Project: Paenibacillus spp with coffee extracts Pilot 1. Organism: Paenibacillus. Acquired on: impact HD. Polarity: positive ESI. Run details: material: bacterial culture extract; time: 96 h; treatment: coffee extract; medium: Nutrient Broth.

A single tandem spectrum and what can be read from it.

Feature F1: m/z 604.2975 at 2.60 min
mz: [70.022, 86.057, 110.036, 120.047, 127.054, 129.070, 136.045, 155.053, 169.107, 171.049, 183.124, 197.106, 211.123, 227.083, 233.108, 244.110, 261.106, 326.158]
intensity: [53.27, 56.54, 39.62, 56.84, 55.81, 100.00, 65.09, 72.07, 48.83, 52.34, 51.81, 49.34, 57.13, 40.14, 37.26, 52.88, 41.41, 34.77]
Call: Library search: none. No formula scored well. By mass alone: 127.054 C10H7+.
